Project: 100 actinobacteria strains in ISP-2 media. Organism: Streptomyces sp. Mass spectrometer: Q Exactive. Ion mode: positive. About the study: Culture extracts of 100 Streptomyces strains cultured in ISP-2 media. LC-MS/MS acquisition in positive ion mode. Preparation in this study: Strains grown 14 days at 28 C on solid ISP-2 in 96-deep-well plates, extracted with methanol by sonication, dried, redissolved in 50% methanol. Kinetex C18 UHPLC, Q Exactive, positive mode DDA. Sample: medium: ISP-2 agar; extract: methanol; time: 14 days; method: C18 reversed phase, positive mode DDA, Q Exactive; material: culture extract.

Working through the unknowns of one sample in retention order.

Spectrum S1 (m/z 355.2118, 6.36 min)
107.0492;23 (C7H7O+),109.0649;3,119.0856;8 (C9H11+),121.1013;6 (C9H13+),123.0805;24 (C8H11O+),139.1118;8 (C9H15O+),155.0704;5 (C8H11O3+),157.0497;16 (C7H9O4+),157.1014;6 (C12H13+),167.0703;4 (C9H11O3+),169.0861;6 (C9H13O3+),171.0653;100 (C8H11O4+),171.1169;11 (C13H15+),172.0686;4,181.1015;6 (C14H13+),185.0809;70 (C9H13O4+),185.1325;6 (C14H17+),195.1170;9 (C15H15+),199.1118;24,213.1274;18,217.1225;20,231.1382;15,241.1223;15 (C16H17O2+),245.1535;7 (C16H21O2+),259.1331;21 (C16H19O3+ (C3H12O3 lost)),273.1488;8 (C17H21O3+ (C2H10O3 lost)),287.1641;5 (C18H23O3+ (CH8O3 lost)),291.1593;6 (C17H23O4+ (C2H8O2 lost))
ID: Likely formula C19H30O6 ([M+H]+, ion C19H31O6+). (p = 0.82)

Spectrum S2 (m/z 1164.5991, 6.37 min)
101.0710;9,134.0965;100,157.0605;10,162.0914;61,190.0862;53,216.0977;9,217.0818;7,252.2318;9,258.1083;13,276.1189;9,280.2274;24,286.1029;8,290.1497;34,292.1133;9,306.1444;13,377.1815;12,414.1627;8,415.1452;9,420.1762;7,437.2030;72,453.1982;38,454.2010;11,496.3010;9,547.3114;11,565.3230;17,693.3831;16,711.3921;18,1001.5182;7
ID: Fragments with one fitting formula: 157.0605 C6H9N2O3+, 134.0965 C9H12N+, 101.0710 C4H9N2O+.

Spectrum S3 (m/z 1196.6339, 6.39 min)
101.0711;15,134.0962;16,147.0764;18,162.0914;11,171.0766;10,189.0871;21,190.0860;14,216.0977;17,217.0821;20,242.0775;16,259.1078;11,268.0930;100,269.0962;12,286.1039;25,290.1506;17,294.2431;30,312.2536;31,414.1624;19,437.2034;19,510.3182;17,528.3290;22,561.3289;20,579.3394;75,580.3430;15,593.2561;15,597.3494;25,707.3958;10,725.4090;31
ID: Fragments with one fitting formula: 171.0766 C7H11N2O3+, 147.0764 C5H11N2O3+, 134.0962 C9H12N+, 101.0711 C4H9N2O+.
